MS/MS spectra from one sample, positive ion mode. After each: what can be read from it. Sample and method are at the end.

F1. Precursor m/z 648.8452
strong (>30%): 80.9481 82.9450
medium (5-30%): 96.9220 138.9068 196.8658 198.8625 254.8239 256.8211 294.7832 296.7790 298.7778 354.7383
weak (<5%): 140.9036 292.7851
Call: Reads as inorganic or metal-containing ion. (p = 0.65). Retention 0.6 min.

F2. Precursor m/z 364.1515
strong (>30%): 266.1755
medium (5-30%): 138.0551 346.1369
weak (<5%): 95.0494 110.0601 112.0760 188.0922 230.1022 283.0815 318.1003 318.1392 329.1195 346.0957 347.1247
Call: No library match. Formula: undetermined. Losses from the precursor: H3PO4 to 266.1755. Low-mass fragments fit 138.0551 C7H8NO2+. Retention 2.5 min.

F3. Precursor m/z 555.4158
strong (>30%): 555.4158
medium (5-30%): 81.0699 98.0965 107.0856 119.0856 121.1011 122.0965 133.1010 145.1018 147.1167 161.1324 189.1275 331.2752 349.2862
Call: C34H55N2O4+; most likely C34H54N2O4 as [M+H]+. No structure assigned. (p = 0.81). Retention 8.3 min.
Peak assignments: 81.0699: C6H9+ | 98.0965: C6H12N+ | 107.0856: C8H11+ | 119.0856: C9H11+ | 121.1011: C9H13+ | 122.0965: C8H12N+ | 133.1010: C10H13+ | 145.1018: C11H13+ | 147.1167: C11H15+ | 161.1324: C12H17+ | 189.1275: C13H17O+ | 331.2752: C21H35N2O+ | 349.2862: C21H37N2O2+ | 555.4158: precursor

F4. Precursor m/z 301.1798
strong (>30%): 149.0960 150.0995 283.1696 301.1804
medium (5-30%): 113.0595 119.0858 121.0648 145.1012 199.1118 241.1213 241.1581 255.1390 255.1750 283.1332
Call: The ion is C19H25O3+. (p = 0.99). Retention 9.3 min.
Peak assignments: 113.0595: C6H9O2+ | 119.0858: C9H11+ | 121.0648: C8H9O+ | 145.1012: C11H13+ | 149.0960: C10H13O+ | 199.1118: C14H15O+ | 241.1581: C17H21O+ | 255.1390: C17H19O2+ | 255.1750: C18H23O+ | 283.1696: C19H23O2+ | 301.1804: precursor

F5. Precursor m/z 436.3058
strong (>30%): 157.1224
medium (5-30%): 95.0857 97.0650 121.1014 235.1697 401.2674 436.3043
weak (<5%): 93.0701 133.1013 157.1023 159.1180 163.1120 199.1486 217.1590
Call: C25H42NO5+; most likely C25H38O5 as [M+NH4]+. No structure assigned. (p = 0.82). Retention 10.8 min.
Peak assignments: 93.0701: C7H9+ | 95.0857: C7H11+ | 97.0650: C6H9O+ | 121.1014: C9H13+ | 133.1013: C10H13+ | 157.1224: C9H17O2+ | 163.1120: C11H15O+ | 199.1486: C15H19+ | 217.1590: C15H21O+ | 235.1697: C15H23O2+ | 436.3043: precursor

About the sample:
Source given for the study: environmental samples
Acquired on: Q Exactive
This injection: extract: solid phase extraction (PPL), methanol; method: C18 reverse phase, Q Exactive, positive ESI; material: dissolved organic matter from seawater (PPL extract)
Project: Lab ETNP 2017 and 2018
Keywords: DOM, marine metabolomes
